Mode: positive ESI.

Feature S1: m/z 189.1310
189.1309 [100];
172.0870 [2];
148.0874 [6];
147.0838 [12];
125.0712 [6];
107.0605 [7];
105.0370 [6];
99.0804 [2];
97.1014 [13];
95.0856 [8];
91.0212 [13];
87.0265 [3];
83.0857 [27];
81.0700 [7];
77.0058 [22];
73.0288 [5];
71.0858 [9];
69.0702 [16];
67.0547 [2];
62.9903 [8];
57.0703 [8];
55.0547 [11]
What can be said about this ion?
C10H21OS+; most likely C10H20OS as [M+H]+. No structure assigned. Retention 308 s.
Peaks: m/z 55.0547 C4H7+ | m/z 57.0703 C4H9+ | m/z 62.9903 CH3OS+ | m/z 67.0547 C5H7+ | m/z 69.0702 C5H9+ | m/z 71.0858 C5H11+ | m/z 77.0058 C2H5OS+ | m/z 81.0700 C6H9+ | m/z 83.0857 C6H11+ | m/z 87.0265 C4H7S+ | m/z 91.0212 C3H7OS+ (C7H14 lost) | m/z 95.0856 C7H11+ (C3H10OS lost) | m/z 97.1014 C7H13+ (C3H8OS lost) | m/z 99.0804 C6H11O+ (C4H10S lost) | m/z 105.0370 C4H9OS+ (C6H12 lost) | m/z 147.0838 C7H15OS+ (C3H6 lost) | m/z 189.1309 C10H21OS+ precursor

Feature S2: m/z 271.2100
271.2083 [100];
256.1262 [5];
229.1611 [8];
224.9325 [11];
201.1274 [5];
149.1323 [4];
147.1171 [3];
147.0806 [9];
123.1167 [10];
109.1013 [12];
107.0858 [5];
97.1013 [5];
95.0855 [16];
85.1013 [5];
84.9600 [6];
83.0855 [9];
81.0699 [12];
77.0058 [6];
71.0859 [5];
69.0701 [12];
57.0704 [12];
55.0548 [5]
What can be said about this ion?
Small ions: 123.1167 C9H15+, 109.1013 C8H13+, 97.1013 C7H13+, 95.0855 C7H11+, 85.1013 C6H13+, 83.0855 C6H11+, 81.0699 C6H9+, 71.0859 C5H11+, 69.0701 C5H9+, 57.0704 C4H9+. Retention 314 s.

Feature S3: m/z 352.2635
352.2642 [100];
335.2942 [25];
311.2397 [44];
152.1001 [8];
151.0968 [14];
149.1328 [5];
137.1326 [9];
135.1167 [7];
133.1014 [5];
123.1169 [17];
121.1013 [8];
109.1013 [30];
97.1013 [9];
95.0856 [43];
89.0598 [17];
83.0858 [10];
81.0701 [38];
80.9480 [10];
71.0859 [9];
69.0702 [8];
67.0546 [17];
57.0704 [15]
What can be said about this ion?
Tentative composition C24H34NO+. This ion alone may not settle the call. Retention 308 s.
Peaks: m/z 57.0704 C4H9+ | m/z 67.0546 C5H7+ | m/z 69.0702 C5H9+ | m/z 71.0859 C5H11+ | m/z 81.0701 C6H9+ | m/z 83.0858 C6H11+ | m/z 95.0856 C7H11+ | m/z 97.1013 C7H13+ | m/z 109.1013 C8H13+ | m/z 121.1013 C9H13+ | m/z 123.1169 C9H15+ | m/z 133.1014 C10H13+ | m/z 135.1167 C10H15+ | m/z 137.1326 C10H17+ | m/z 149.1328 C11H17+ | m/z 352.2642 C24H34NO+ precursor

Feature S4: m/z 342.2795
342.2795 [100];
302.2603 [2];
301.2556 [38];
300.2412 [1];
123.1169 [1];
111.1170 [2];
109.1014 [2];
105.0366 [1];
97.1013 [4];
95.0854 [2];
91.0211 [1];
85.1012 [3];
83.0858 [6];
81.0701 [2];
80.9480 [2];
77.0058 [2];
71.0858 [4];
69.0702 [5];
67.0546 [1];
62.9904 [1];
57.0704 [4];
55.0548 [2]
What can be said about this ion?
Small ions: 111.1170 C8H15+, 109.1014 C8H13+, 97.1013 C7H13+, 95.0854 C7H11+, 85.1012 C6H13+, 83.0858 C6H11+, 81.0701 C6H9+, 71.0858 C5H11+, 69.0702 C5H9+, 57.0704 C4H9+. Retention 315 s.

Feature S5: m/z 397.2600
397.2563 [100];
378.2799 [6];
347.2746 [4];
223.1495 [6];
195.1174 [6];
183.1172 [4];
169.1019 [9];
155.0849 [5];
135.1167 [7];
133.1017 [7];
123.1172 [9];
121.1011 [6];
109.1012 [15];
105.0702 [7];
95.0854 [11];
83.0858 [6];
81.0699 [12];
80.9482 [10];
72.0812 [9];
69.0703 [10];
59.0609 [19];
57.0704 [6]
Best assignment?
Tentative formulas, best first: C23H33N4O2+, score 0.46. Small ions: 135.1167 C10H15+, 133.1017 C10H13+, 123.1172 C9H15+, 121.1011 C9H13+, 109.1012 C8H13+, 105.0702 C8H9+, 95.0854 C7H11+, 83.0858 C6H11+, 81.0699 C6H9+, 72.0812 C4H10N+, 69.0703 C5H9+, 59.0609 C2H7N2+. Retention 315 s.

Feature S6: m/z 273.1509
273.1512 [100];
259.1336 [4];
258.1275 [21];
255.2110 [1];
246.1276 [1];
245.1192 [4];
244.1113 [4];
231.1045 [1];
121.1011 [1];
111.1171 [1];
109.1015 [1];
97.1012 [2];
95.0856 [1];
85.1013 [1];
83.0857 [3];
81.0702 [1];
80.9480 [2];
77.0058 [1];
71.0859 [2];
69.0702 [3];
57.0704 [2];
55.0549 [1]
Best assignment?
C15H18FN4+; most likely C15H17FN4 as [M+H]+. No structure assigned. A better scan would help confirm this. Retention 310 s.
Peaks: m/z 55.0549 C4H7+ | m/z 57.0704 C4H9+ | m/z 69.0702 C5H9+ | m/z 71.0859 C5H11+ | m/z 81.0702 C6H9+ | m/z 83.0857 C6H11+ | m/z 85.1013 C6H13+ | m/z 95.0856 C7H11+ | m/z 97.1012 C7H13+ | m/z 109.1015 C8H13+ | m/z 111.1171 C8H15+ | m/z 244.1113 C13H13FN4+• | m/z 245.1192 C13H14FN4+ (C2H4 lost) | m/z 258.1275 C14H15FN4+• | m/z 273.1512 C15H18FN4+ precursor

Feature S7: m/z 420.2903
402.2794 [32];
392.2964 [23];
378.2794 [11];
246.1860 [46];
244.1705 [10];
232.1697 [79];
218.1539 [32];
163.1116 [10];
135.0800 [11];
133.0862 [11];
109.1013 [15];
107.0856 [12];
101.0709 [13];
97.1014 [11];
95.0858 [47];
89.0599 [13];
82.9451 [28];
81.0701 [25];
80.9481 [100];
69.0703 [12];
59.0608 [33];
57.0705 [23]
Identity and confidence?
Losses from the precursor: H2O to 402.2794, CO to 392.2964, C2H2O to 378.2794. Small ions: 163.1116 C11H15O+, 135.0800 C9H11O+, 133.0862 C6H13O3+, 109.1013 C8H13+, 107.0856 C8H11+, 101.0709 C4H9N2O+, 97.1014 C7H13+, 95.0858 C7H11+, 89.0599 C4H9O2+, 81.0701 C6H9+, 69.0703 C5H9+, 59.0608 C2H7N2+. Retention 312 s.

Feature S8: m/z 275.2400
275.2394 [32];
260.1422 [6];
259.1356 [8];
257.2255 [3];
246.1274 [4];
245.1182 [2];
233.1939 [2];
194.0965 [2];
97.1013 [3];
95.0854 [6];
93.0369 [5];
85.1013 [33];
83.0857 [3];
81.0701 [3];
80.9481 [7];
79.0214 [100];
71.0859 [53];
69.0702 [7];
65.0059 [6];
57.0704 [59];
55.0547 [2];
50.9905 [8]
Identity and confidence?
C16H35OS+; most likely C16H34OS as [M+H]+. No structure assigned. Retention 313 s.
Peaks: m/z 50.9905 H3OS+ | m/z 57.0704 C4H9+ | m/z 65.0059 CH5OS+ | m/z 69.0702 C5H9+ | m/z 71.0859 C5H11+ | m/z 79.0214 C2H7OS+ | m/z 85.1013 C6H13+ | m/z 93.0369 C3H9OS+ | m/z 95.0854 C7H11+ | m/z 275.2394 C16H35OS+ precursor

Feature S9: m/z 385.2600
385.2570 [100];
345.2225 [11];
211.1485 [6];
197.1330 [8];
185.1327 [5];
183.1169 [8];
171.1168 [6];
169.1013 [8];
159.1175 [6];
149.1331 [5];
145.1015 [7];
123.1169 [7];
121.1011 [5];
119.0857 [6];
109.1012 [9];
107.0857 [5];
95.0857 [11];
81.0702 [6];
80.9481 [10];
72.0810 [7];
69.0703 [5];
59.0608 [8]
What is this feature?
Small ions: 171.1168 C13H15+, 169.1013 C13H13+, 145.1015 C11H13+, 123.1169 C9H15+, 121.1011 C9H13+, 119.0857 C9H11+, 109.1012 C8H13+, 107.0857 C8H11+, 95.0857 C7H11+, 81.0702 C6H9+, 72.0810 C4H10N+, 69.0703 C5H9+, 59.0608 C2H7N2+. Retention 309 s.

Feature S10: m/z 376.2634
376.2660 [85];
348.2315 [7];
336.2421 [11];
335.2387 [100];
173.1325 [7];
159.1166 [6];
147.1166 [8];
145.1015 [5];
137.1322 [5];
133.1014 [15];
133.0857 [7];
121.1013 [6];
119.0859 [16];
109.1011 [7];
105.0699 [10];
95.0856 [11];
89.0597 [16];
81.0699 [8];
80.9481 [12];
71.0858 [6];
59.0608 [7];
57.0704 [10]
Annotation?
Small ions: 173.1325 C13H17+, 159.1166 C12H15+, 147.1166 C11H15+, 145.1015 C11H13+, 137.1322 C10H17+, 133.1014 C10H13+, 133.0857 C6H13O3+, 121.1013 C9H13+, 119.0859 C9H11+, 109.1011 C8H13+, 105.0699 C8H9+, 95.0856 C7H11+, 89.0597 C4H9O2+, 81.0699 C6H9+, 71.0858 C5H11+, 59.0608 C2H7N2+, 57.0704 C4H9+. Often a marker: 89.0597 (polyethylene glycol unit); isomers are possible. Retention 312 s.

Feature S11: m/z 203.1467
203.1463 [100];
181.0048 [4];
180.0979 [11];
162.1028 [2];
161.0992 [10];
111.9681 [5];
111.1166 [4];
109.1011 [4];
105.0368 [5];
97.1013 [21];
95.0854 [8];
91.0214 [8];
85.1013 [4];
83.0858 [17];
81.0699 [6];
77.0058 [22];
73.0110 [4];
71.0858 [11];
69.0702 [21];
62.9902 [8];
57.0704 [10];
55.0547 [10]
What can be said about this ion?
C11H23OS+; most likely C11H22OS as [M+H]+. No structure assigned. Retention 309 s.
Peaks: m/z 55.0547 C4H7+ | m/z 57.0704 C4H9+ | m/z 62.9902 CH3OS+ | m/z 69.0702 C5H9+ | m/z 71.0858 C5H11+ | m/z 73.0110 C3H5S+ | m/z 77.0058 C2H5OS+ | m/z 81.0699 C6H9+ | m/z 83.0858 C6H11+ | m/z 85.1013 C6H13+ | m/z 91.0214 C3H7OS+ | m/z 95.0854 C7H11+ | m/z 97.1013 C7H13+ | m/z 105.0368 C4H9OS+ (C7H14 lost) | m/z 109.1011 C8H13+ (C3H10OS lost) | m/z 111.1166 C8H15+ (C3H8OS lost) | m/z 161.0992 C8H17OS+ (C3H6 lost) | m/z 203.1463 C11H23OS+ precursor

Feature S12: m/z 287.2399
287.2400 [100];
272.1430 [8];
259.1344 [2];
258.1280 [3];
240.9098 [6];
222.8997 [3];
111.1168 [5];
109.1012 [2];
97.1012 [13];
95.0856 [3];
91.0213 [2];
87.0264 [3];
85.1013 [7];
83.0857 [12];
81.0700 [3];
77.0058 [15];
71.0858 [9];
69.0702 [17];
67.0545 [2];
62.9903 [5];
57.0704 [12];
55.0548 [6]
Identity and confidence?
Tentative formulas, best first: C17H35OS+, score 0.18. Small ions: 111.1168 C8H15+, 97.1012 C7H13+, 85.1013 C6H13+, 83.0857 C6H11+, 81.0700 C6H9+, 71.0858 C5H11+, 69.0702 C5H9+, 67.0545 C5H7+, 57.0704 C4H9+, 55.0548 C4H7+. Retention 316 s.

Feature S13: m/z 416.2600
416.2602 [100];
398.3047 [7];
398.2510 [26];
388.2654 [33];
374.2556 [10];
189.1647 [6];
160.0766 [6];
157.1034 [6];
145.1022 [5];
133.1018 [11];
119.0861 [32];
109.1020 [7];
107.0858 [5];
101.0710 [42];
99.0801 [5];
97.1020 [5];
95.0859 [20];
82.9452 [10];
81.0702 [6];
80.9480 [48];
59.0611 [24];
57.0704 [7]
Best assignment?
Losses from the precursor: CO to 388.2654. Small ions: 133.1018 C10H13+, 119.0861 C9H11+, 107.0858 C8H11+, 101.0710 C4H9N2O+, 99.0801 C6H11O+, 95.0859 C7H11+, 81.0702 C6H9+, 57.0704 C4H9+. Retention 312 s.

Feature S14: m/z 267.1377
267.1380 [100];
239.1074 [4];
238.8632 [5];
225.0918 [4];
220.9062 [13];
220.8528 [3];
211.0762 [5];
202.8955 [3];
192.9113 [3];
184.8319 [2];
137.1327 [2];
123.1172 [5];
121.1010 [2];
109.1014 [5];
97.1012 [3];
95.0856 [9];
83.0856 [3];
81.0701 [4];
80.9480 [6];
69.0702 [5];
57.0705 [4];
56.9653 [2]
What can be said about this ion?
Tentative composition C18H19O2+. The call may need more than this one scan. Retention 309 s.
Peaks: m/z 57.0705 C4H9+ | m/z 69.0702 C5H9+ | m/z 81.0701 C6H9+ | m/z 83.0856 C6H11+ | m/z 95.0856 C7H11+ | m/z 97.1012 C7H13+ | m/z 109.1014 C8H13+ | m/z 121.1010 C9H13+ | m/z 211.0762 C14H11O2+ (C4H8 lost) | m/z 225.0918 C15H13O2+ (C3H6 lost) | m/z 239.1074 C16H15O2+ (C2H4 lost) | m/z 267.1380 C18H19O2+ precursor

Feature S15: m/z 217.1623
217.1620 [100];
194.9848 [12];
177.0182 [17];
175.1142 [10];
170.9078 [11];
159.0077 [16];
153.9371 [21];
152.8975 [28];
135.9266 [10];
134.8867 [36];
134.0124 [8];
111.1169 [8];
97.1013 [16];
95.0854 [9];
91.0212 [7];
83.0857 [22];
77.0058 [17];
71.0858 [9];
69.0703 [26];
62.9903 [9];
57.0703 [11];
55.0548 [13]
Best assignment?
The ion is C12H25OS+. A better scan would help confirm this. Retention 311 s.

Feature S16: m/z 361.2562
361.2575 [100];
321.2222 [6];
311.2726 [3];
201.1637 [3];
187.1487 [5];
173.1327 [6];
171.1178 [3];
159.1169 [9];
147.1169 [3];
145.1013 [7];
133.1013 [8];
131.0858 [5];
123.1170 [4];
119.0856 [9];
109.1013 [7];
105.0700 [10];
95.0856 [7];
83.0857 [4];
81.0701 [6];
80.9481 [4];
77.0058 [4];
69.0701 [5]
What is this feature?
Small ions: 173.1327 C13H17+, 159.1169 C12H15+, 147.1169 C11H15+, 145.1013 C11H13+, 133.1013 C10H13+, 131.0858 C10H11+, 123.1170 C9H15+, 119.0856 C9H11+, 109.1013 C8H13+, 105.0700 C8H9+, 95.0856 C7H11+, 83.0857 C6H11+, 81.0701 C6H9+, 69.0701 C5H9+. Retention 309 s.

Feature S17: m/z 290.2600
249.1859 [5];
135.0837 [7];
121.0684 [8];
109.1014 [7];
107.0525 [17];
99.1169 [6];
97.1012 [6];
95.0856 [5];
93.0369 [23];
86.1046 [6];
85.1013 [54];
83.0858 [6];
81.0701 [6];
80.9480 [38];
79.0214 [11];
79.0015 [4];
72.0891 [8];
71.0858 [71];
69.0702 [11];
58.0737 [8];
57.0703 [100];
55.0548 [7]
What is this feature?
Small ions: 109.1014 C8H13+, 99.1169 C7H15+, 97.1012 C7H13+, 95.0856 C7H11+, 85.1013 C6H13+, 83.0858 C6H11+, 81.0701 C6H9+, 71.0858 C5H11+, 69.0702 C5H9+, 57.0703 C4H9+. Retention 317 s.

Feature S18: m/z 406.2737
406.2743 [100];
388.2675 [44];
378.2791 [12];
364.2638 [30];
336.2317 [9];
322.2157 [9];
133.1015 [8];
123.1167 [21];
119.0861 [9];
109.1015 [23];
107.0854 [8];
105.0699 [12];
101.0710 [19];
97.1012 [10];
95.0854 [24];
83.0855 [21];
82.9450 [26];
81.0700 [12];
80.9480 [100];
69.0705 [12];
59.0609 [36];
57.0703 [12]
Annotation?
Tentative composition C27H36NO2+. A better scan would help confirm this. Retention 315 s.

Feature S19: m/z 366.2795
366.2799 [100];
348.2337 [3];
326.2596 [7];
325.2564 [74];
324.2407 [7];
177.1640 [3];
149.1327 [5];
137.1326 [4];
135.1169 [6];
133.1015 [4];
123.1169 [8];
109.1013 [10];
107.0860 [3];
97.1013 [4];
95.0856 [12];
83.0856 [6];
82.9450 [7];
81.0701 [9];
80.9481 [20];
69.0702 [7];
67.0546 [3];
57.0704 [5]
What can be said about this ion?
Small ions: 149.1327 C11H17+, 137.1326 C10H17+, 135.1169 C10H15+, 133.1015 C10H13+, 123.1169 C9H15+, 109.1013 C8H13+, 97.1013 C7H13+, 95.0856 C7H11+, 83.0856 C6H11+, 81.0701 C6H9+, 69.0702 C5H9+, 57.0704 C4H9+. Retention 312 s.

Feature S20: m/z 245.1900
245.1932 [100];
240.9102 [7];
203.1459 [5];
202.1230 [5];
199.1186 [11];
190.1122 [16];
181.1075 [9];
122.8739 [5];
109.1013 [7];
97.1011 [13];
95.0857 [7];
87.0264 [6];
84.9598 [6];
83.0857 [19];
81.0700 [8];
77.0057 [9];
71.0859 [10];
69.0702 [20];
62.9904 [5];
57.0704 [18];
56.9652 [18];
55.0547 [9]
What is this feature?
Tentative formulas, best first: C17H25O+, score 0.90. Assuming C17H25O+: fragment formulas: 109.1013 C8H13+, 97.1011 C7H13+, 95.0857 C7H11+, 83.0857 C6H11+, 81.0700 C6H9+, 71.0859 C5H11+, 69.0702 C5H9+, 57.0704 C4H9+, 55.0547 C4H7+. Retention 310 s.

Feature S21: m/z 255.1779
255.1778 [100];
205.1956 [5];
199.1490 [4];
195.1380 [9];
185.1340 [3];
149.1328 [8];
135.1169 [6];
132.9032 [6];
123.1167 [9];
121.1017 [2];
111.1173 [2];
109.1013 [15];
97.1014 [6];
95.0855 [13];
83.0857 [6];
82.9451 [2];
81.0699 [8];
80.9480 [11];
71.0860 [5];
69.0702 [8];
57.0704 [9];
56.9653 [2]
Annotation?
Tentative composition C15H27OS+. Retention 312 s.
Peaks: m/z 57.0704 C4H9+ | m/z 69.0702 C5H9+ | m/z 71.0860 C5H11+ | m/z 81.0699 C6H9+ | m/z 83.0857 C6H11+ | m/z 95.0855 C7H11+ | m/z 97.1014 C7H13+ | m/z 109.1013 C8H13+ | m/z 111.1173 C8H15+ | m/z 121.1017 C9H13+ | m/z 123.1167 C9H15+ | m/z 135.1169 C10H15+ | m/z 149.1328 C11H17+ | m/z 205.1956 C15H25+ (H2OS lost) | m/z 255.1778 C15H27OS+ precursor

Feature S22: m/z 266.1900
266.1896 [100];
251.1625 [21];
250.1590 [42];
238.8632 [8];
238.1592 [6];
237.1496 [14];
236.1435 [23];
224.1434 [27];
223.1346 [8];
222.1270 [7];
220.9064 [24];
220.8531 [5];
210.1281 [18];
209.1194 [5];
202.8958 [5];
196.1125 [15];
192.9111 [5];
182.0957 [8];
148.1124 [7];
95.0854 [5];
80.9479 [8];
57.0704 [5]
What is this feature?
C19H24N+; most likely C19H23N as [M+H]+. No structure assigned. Retention 315 s.
Peaks: m/z 57.0704 C4H9+ | m/z 95.0854 C7H11+ | m/z 148.1124 C10H14N+ | m/z 182.0957 C13H12N+ (C6H12 lost) | m/z 196.1125 C14H14N+ (C5H10 lost) | m/z 209.1194 C15H15N+• | m/z 210.1281 C15H16N+ (C4H8 lost) | m/z 222.1270 C16H16N+ (C3H8 lost) | m/z 224.1434 C16H18N+ (C3H6 lost) | m/z 236.1435 C17H18N+ (C2H6 lost) | m/z 238.1592 C17H20N+ (C2H4 lost) | m/z 250.1590 C18H20N+ (CH4 lost) | m/z 266.1896 C19H24N+ precursor

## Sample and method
Source given for the study: environmental samples
Acquired on: Q Exactive
Preparation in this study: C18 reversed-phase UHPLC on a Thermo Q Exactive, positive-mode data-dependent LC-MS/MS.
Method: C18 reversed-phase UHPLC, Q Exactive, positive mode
Data set: EMP 500 Metabolomics
